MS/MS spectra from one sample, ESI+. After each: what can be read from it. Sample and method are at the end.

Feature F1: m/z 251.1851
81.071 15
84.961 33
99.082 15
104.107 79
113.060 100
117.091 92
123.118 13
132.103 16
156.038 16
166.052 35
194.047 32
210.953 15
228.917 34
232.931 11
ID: Tentative composition C12H27O5+. A better scan would help confirm this. Eluted at 146 s.

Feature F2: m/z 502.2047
85.029 4 C4H5O2+
137.060 4 C8H9O2+
217.051 3
232.071 58 C11H13NaO4+•
233.077 16
248.089 4 C11H15NNaO4+
262.109 11
274.110 2
292.115 17 C13H19NNaO5+
293.123 4 C12H21O8+
369.035 2
429.217 2
431.197 3
502.205 100 C24H33NNaO9+ (precursor)
ID: Ion C24H33NNaO9+, likely [M+Na]+ of C24H33NO9; structure open. (p = 0.77). Eluted at 145 s.
Ranked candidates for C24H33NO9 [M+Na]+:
- COc1cc(C(NCCO)C(CO)Oc2c(OC)cc(C=CCO)cc2OC)cc(OC)c1O (in silico): 20%
- not listed: 80%

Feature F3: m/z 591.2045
89.060 9 C4H9O2+
95.010 4 C3H4NaO2+
113.021 6 C3H6NaO3+
133.086 7 C6H13O3+
185.042 11 C6H10NaO5+
201.040 6 C8H9O6+
203.052 5 C6H12NaO6+
232.049 2
232.071 29 C11H13NaO4+•
233.080 4 C11H14NaO4+
365.125 2 C18H21O8+
381.118 5 C18H21O9+
407.139 4
591.205 100 C27H36NaO13+ (precursor)
ID: Ion C27H36NaO13+, likely [M+Na]+ of C27H36O13; structure open. (p = 0.98). Eluted at 145 s.
Ranked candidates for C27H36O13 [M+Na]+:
- Citrusin B, COc1cc(C(O)C(CO)Oc2c(OC)cc(C=CCO)cc2OC)ccc1OC1OC(CO)C(O)C(O)C1O: 6%
- COc1cc(C(O)C(COC2OC(CO)C(O)C(O)C2O)Oc2c(OC)cc(C=CCO)cc2OC)ccc1O: 5%
- Guaiacylglycerol beta-sinapyl ether 7-O-glucoside, COc1cc(C(OC2OC(CO)C(O)C(O)C2O)C(CO)Oc2c(OC)cc(C=CCO)cc2OC)ccc1O: 5%
- not listed: 84%

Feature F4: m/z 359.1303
85.029 2 C4H5O2+
86.097 1
115.025 1
127.040 1 C6H7O3+
153.091 4 C9H13O2+
161.098 1
163.039 9 C9H7O3+
194.047 1
208.096 3
229.033 13 C7H10NaO7+
304.077 1
321.249 1
341.127 5
359.131 100 C14H24NaO9+ (precursor)
ID: Ion C14H24NaO9+, likely [M+Na]+ of C14H24O9; structure open. A better scan would help confirm this. (p = 0.71). Eluted at 147 s.

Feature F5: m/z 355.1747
85.029 23 C4H5O2+
87.009 6 C3H3O3+
97.029 9 C5H5O2+
105.018 17 C3H5O4+
109.029 5 C6H5O2+
127.039 19 C6H7O3+
145.051 7
147.045 9 C9H7O2+
201.037 18 C6H10NaO6+
203.053 100 C6H12NaO6+
204.059 7
303.053 6
337.230 6
355.173 91 C16H28NaO7+ (precursor)
ID: Ion C16H28NaO7+, likely [M+Na]+ of C16H28O7; structure open. (p = 0.71). Eluted at 148 s.

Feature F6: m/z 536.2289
137.060 100 C8H9O2+
149.061 6
161.060 24 C10H9O2+
175.076 36 C11H11O2+
179.049 13
187.078 9 C9H15O2S+
193.089 7 C8H17O3S+
211.134 13 C12H19O3+
251.107 15
279.102 15
308.095 6
311.127 40
323.128 16
341.139 12
ID: Tentative composition C22H38N3O10S+. A better scan would help confirm this. (p = 0.72). Eluted at 147 s.

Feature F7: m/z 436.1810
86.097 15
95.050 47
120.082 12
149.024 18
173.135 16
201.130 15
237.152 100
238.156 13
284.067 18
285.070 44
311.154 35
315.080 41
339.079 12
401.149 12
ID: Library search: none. No confident formula. Eluted at 147 s.

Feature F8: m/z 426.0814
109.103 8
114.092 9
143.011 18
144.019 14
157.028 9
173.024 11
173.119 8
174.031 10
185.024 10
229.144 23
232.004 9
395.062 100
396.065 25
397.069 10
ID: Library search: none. No confident formula. Eluted at 144 s.

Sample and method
Source: Zea mays with Bacillus subtilis
Mass spectrometer: Q-Exactive
Preparation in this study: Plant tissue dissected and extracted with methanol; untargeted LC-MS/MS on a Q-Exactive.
Extract: methanol
Treatment: Bacillus subtilis inoculation
Material: corn plant tissue
Project: Corn-Bacillus Interaction V
